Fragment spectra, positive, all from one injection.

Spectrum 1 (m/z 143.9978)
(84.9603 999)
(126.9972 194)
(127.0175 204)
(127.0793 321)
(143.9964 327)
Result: Likely inorganic or metal-containing ion. This scan alone may not settle the call. (p = 0.75). Observed at 1.5 min.

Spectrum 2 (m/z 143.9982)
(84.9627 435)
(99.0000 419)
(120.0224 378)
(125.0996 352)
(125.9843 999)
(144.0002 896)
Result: Likely inorganic or metal-containing ion. This scan alone may not settle the call. (p = 0.70). Observed at 1.5 min.

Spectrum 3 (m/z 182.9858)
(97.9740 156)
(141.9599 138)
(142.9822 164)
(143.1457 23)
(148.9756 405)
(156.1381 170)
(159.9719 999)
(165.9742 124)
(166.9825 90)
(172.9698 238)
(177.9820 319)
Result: Likely inorganic or metal-containing ion. This scan alone may not settle the call. (p = 0.78). Observed at 1.6 min.

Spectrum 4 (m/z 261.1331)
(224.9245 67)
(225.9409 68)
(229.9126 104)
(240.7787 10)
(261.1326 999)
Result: Ion formula probably C10H22NaO6+. This ion alone may not settle the call. Observed at 1.6 min.

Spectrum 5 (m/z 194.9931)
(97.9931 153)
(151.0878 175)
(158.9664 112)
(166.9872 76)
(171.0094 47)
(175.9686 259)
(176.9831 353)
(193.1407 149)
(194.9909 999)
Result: Likely inorganic or metal-containing ion. This scan alone may not settle the call. (p = 0.72). Observed at 1.7 min.

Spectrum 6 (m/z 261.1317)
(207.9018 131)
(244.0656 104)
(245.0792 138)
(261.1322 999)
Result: Ion formula probably C10H22NaO6+. This ion alone may not settle the call. Observed at 1.7 min.

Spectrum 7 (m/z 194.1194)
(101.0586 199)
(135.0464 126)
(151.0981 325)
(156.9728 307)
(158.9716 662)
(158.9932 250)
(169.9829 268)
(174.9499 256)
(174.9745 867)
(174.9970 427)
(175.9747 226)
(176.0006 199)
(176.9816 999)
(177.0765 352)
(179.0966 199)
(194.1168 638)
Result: Ion formula probably C11H16NO2+. This scan alone may not settle the call. Some main peaks are unassigned, so the spectrum may be mixed. Observed at 1.7 min.

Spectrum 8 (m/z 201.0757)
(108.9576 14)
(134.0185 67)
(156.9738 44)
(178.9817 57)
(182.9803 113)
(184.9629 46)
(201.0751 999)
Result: Likely inorganic or metal-containing ion. This scan alone may not settle the call. (p = 0.78). Observed at 1.7 min.

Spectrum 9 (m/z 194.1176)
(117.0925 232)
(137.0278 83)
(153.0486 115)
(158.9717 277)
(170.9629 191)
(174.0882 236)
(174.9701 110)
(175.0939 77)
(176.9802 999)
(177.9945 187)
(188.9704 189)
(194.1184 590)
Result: Ion formula C11H16NO2+; adduct and structure open. This scan alone may not settle the call. Some main peaks are unassigned, so the spectrum may be mixed. Observed at 1.8 min.

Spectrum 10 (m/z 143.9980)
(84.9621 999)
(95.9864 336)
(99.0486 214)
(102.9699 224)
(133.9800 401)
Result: Ion formula probably C3H8Cl2NO+. This scan alone may not settle the call. Observed at 1.9 min.

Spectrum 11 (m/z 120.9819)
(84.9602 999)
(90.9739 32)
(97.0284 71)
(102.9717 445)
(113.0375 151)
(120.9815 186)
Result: Likely inorganic or metal-containing ion. This scan alone may not settle the call. (p = 0.76). Observed at 1.9 min.

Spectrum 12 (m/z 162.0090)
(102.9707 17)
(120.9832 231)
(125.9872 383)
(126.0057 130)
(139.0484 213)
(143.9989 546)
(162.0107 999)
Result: Likely inorganic or metal-containing ion. This scan alone may not settle the call. (p = 0.71). Observed at 1.9 min.

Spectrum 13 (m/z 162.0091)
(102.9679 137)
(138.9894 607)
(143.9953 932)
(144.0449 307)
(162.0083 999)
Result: Likely inorganic or metal-containing ion. This scan alone may not settle the call. (p = 0.76). Observed at 1.9 min.

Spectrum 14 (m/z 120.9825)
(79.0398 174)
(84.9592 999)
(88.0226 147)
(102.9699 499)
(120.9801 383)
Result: Likely inorganic or metal-containing ion. This scan alone may not settle the call. (p = 0.70). Observed at 2.0 min.

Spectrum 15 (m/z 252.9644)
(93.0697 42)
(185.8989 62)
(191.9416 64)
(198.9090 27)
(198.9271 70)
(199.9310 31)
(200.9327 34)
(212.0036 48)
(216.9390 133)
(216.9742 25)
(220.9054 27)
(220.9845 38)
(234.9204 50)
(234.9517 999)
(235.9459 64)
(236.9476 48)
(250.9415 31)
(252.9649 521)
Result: Likely inorganic or metal-containing ion. (p = 0.80). Observed at 2.0 min.

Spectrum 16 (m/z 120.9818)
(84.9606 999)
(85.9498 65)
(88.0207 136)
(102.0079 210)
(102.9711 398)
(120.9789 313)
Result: Likely inorganic or metal-containing ion. This scan alone may not settle the call. (p = 0.75). Observed at 2.0 min.

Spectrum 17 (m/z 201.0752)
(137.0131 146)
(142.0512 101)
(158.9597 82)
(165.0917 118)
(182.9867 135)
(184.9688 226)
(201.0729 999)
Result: Likely inorganic or metal-containing ion. This scan alone may not settle the call. (p = 0.78). Observed at 2.0 min.

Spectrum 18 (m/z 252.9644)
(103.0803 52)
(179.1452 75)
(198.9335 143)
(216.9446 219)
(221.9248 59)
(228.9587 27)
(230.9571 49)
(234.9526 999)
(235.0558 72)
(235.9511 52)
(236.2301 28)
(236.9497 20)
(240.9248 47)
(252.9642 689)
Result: Likely inorganic or metal-containing ion. (p = 0.80). Observed at 2.0 min.

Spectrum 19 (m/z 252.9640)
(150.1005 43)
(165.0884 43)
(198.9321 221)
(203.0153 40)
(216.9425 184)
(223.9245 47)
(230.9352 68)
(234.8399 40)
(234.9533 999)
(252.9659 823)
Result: Likely inorganic or metal-containing ion. (p = 0.80). Observed at 2.0 min.

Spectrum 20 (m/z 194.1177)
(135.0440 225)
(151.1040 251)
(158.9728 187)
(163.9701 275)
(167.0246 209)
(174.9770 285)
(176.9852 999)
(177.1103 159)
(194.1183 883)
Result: Ion formula probably C11H16NO2+. Some main peaks are unassigned, so the spectrum may be mixed. Observed at 2.0 min.

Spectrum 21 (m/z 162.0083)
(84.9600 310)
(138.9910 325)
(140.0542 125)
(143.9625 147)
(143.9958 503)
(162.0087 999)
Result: Likely inorganic or metal-containing ion. This scan alone may not settle the call. (p = 0.75). Observed at 2.0 min.

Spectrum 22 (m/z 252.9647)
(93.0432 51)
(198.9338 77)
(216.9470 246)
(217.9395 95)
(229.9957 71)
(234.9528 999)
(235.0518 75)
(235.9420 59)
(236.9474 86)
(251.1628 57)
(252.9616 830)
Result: Likely inorganic or metal-containing ion. (p = 0.80). Observed at 2.1 min.

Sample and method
Sample origin: Homo sapiens
Acquired on: maXis
Preparation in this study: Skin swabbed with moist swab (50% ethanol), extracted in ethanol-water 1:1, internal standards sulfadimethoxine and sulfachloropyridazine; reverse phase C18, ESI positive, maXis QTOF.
Material: facial skin swab
Extract: ethanol-water 1:1
Clinical group: healthy
Method: C18 reverse phase, ESI positive, maXis
Study: Shiseido skin samples
